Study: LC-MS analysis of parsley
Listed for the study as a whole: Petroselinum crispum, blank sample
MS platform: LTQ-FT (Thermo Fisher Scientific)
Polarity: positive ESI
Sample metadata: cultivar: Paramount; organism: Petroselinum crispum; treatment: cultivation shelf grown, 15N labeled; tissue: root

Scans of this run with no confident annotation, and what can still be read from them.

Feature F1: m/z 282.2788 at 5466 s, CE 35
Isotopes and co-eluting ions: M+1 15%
95.010 | 6%
109.087 | 4%
135.115 | 8%
137.106 | 4%
149.122 | 8%
163.208 | 10%
170.133 | 5%
177.164 | 6%
184.227 | 5%
191.243 | 5%
198.150 | 5%
226.269 | 4%
247.265 | 94%
265.252 | 100% [C18H33O+ (loss of NH3)]
Call: Tentative composition C18H36NO+.

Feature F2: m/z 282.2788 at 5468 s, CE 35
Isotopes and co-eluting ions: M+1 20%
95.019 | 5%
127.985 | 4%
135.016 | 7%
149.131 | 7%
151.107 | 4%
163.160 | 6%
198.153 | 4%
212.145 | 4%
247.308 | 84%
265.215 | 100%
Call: Tentative composition C18H36NO+. A better scan would help confirm this. Some main peaks are unassigned, so the spectrum may be mixed.

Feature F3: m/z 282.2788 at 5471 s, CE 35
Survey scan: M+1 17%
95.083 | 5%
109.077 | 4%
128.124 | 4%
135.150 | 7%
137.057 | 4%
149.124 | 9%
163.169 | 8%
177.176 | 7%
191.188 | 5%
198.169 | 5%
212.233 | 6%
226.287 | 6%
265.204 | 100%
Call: Tentative composition C18H36NO+. Some main peaks are unassigned, so the spectrum may be mixed.

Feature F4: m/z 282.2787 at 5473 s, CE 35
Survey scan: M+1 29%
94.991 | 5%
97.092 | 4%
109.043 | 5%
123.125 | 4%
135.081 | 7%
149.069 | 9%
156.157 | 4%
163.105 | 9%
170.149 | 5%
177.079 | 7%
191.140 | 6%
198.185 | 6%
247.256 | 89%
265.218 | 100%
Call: Tentative composition C18H36NO+. A better scan would help confirm this. Some main peaks are unassigned, so the spectrum may be mixed.

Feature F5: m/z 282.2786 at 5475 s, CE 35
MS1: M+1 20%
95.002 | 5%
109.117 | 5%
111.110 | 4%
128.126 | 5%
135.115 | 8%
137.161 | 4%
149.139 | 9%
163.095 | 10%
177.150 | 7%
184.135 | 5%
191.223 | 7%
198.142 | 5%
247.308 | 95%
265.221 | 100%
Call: Tentative composition C18H36NO+. A better scan would help confirm this. Some main peaks are unassigned, so the spectrum may be mixed.

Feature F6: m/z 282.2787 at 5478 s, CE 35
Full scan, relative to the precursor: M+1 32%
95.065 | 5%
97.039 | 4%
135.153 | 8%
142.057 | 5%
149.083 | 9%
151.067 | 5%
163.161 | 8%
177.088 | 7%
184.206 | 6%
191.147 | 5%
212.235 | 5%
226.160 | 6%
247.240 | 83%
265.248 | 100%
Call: Tentative composition C18H36NO+. Some main peaks are unassigned, so the spectrum may be mixed.

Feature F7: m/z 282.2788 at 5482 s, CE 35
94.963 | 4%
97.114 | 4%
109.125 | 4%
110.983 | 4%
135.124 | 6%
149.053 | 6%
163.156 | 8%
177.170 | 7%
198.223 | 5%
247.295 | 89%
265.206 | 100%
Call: Tentative composition C18H36NO+. Some main peaks are unassigned, so the spectrum may be mixed.

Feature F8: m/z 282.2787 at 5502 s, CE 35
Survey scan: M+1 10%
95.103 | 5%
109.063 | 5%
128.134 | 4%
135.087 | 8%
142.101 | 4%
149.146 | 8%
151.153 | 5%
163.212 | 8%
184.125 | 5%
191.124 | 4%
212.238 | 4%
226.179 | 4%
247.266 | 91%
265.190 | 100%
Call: Tentative composition C18H36NO+. Some main peaks are unassigned, so the spectrum may be mixed.

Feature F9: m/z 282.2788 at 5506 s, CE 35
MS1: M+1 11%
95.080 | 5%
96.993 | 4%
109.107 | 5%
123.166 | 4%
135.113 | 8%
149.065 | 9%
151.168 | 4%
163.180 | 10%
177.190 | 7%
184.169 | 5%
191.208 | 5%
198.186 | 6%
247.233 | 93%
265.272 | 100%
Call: Tentative composition C18H36NO+. Some main peaks are unassigned, so the spectrum may be mixed.

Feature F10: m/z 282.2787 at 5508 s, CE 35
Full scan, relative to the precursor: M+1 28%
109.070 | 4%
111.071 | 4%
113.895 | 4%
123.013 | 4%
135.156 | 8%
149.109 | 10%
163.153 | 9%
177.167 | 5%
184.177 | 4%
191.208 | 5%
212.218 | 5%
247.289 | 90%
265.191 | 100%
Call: Tentative composition C18H36NO+. A better scan would help confirm this. Some main peaks are unassigned, so the spectrum may be mixed.

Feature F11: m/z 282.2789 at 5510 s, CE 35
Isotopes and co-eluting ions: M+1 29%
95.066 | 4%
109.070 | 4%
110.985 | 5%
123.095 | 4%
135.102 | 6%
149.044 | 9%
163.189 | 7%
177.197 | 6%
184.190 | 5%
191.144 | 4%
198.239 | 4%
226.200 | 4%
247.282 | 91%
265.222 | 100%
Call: Tentative composition C18H36NO+. Some main peaks are unassigned, so the spectrum may be mixed.

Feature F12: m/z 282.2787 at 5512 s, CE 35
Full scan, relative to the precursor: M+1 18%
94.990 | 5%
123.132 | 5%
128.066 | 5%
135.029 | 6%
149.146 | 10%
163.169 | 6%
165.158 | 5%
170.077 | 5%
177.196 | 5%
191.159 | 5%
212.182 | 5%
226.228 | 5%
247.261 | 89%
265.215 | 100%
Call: Tentative composition C18H36NO+. Some main peaks are unassigned, so the spectrum may be mixed.

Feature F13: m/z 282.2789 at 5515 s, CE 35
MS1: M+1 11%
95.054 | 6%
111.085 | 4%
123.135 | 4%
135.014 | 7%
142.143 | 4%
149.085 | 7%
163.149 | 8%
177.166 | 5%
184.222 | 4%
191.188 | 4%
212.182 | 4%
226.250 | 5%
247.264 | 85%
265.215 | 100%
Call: Tentative composition C18H36NO+. Some main peaks are unassigned, so the spectrum may be mixed.

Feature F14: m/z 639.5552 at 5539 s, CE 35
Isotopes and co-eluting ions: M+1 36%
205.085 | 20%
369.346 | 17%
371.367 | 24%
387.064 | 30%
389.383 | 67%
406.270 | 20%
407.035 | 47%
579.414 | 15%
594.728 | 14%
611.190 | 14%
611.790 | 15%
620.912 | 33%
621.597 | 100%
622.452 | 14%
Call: Tentative composition C39H75O6+. A better scan would help confirm this. Some main peaks are unassigned, so the spectrum may be mixed.

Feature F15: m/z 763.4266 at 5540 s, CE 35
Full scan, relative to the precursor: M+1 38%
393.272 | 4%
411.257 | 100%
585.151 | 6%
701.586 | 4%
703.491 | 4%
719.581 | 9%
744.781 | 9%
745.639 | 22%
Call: Tentative composition C41H63O13+.
